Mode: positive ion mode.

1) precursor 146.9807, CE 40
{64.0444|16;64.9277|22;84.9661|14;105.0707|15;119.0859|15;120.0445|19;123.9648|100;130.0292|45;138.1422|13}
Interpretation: No confident formula. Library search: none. Observed at 157 s.

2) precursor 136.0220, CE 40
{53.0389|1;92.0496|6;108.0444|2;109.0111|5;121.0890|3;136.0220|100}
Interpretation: Tentatively Benzothiazole, c1ccc2scnc2c1 (C7H5NS, [M+H]+). Class: Benzothiazoles. The spectrum may be mixed. Observed at 156 s.
Peak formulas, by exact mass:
  92.0496: C6H6N+
  109.0111: C6H5S+
  136.0220: C7H6NS+ precursor
Ranked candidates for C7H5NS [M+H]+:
  Benzothiazole, c1ccc2scnc2c1 60%
  thieno[2,3-b]pyridine, c1cnc2sccc2c1 4%
  not listed 36%

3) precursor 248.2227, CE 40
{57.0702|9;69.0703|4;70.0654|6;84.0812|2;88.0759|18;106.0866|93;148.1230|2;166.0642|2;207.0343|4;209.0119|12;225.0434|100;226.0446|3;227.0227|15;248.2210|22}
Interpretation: Small ions: 106.0866 C4H12NO2+, 88.0759 C4H10NO+, 57.0702 C4H9+. No confident formula. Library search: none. Observed at 156 s.

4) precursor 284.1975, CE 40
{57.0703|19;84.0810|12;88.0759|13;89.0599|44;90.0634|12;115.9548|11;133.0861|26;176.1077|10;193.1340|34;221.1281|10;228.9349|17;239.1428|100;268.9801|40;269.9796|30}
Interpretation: Ion formula probably C14H26N3O3+. Observed at 156 s.

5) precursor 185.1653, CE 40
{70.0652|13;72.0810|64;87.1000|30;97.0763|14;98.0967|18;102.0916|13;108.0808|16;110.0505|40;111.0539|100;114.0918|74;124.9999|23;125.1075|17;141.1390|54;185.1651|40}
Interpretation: Ion formula probably C10H21N2O+. Observed at 162 s.
Peak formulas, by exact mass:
  70.0652: C4H8N+
  72.0810: C4H10N+
  97.0763: C5H9N2+
  98.0967: C6H12N+
  102.0916: C5H12NO+
  108.0808: C7H10N+
  114.0918: C6H12NO+
  125.1075: C7H13N2+
  141.1390: C8H17N2+
  185.1651: C10H21N2O+ precursor

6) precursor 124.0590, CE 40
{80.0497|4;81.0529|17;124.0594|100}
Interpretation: The ion is C6H7N2O+. The selected precursor is its M+1 isotope peak. The spectrum may be mixed. Observed at 160 s.

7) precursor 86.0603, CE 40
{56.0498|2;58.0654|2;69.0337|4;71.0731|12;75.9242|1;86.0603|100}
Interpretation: Likely formula C4H7NO ([M+H]+, ion C4H8NO+). Observed at 156 s.

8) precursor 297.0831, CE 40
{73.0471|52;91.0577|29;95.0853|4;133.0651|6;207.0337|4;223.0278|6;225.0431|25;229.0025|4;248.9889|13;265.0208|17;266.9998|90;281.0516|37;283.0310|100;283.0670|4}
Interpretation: Reads as iron adduct ion (FeC10H25O4S+). Observed at 156 s.

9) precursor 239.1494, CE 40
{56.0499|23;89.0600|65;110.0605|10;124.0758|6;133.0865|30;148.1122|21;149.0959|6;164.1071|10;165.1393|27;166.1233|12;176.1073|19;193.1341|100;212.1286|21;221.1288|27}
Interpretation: Small ions: 166.1233 C10H16NO+, 165.1393 C10H17N2+, 164.1071 C10H14NO+, 133.0865 C6H13O3+, 124.0758 C7H10NO+, 110.0605 C6H8NO+, 89.0600 C4H9O2+, 56.0499 C3H6N+. Commonly read as 133.0865 (polyethylene glycol unit), 89.0600 (polyethylene glycol unit), though other structures fit. No confident formula. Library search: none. The spectrum may be mixed. Observed at 157 s.

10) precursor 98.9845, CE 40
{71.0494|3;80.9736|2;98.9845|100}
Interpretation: The ion is H4O4P+. May be an in-source fragment. Observed at 156 s.

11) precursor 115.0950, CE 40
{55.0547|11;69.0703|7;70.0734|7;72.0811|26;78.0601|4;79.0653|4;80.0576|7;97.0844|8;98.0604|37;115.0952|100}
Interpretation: No confident formula. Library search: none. The spectrum may be mixed. Observed at 161 s.

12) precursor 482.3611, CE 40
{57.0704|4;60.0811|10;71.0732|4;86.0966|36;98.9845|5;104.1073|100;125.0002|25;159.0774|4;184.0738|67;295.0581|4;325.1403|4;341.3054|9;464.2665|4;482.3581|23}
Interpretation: Likely formula C24H52NO6P ([M+H]+, ion C24H53NO6P+). Class: Glycerophospholipids. The spectrum may be mixed. Observed at 159 s.
Peak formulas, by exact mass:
  60.0811: C3H10N+
  86.0966: C5H12N+
  98.9845: H4O4P+
  104.1073: C5H14NO+
  125.0002: C2H6O4P+
  184.0738: C5H15NO4P+
  341.3054: C21H41O3+
  482.3581: C24H53NO6P+ precursor

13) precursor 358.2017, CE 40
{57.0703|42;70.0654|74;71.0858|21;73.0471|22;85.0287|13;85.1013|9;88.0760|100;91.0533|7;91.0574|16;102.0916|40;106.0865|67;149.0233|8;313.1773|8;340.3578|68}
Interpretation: Ion formula probably C21H28NO4+. The spectrum may be mixed. Observed at 154 s.
Peak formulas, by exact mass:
  57.0703: C4H9+
  70.0654: C4H8N+
  71.0858: C5H11+
  85.0287: C4H5O2+
  85.1013: C6H13+
  88.0760: C4H10NO+
  102.0916: C5H12NO+
  106.0865: C4H12NO2+
  149.0233: C8H5O3+
Ranked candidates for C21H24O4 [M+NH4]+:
  Bisphenol A diglycidyl ether, CC(C)(c1ccc(OCC2CO2)cc1)c1ccc(OCC2CO2)cc1 23%
  not listed 77%

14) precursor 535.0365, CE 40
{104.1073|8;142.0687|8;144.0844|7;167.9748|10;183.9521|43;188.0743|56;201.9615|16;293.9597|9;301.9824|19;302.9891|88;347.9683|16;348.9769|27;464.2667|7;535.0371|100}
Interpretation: Small ions: 104.1073 C5H14NO+. No confident formula. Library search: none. Observed at 157 s.

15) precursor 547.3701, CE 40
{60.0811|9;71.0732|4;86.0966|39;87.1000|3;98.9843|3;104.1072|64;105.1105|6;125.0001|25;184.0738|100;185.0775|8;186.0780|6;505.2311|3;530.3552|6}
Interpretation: Small ions: 104.1072 C5H14NO+, 86.0966 C5H12N+, 60.0811 C3H10N+. Commonly read as 104.1072 (choline), though other structures fit. No confident formula. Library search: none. Observed at 159 s.

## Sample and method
Instrument: Thermo Q Exactive HF-X Orbitrap
Run type: pooled QC
Method: positive ion data-dependent MS/MS
Sample: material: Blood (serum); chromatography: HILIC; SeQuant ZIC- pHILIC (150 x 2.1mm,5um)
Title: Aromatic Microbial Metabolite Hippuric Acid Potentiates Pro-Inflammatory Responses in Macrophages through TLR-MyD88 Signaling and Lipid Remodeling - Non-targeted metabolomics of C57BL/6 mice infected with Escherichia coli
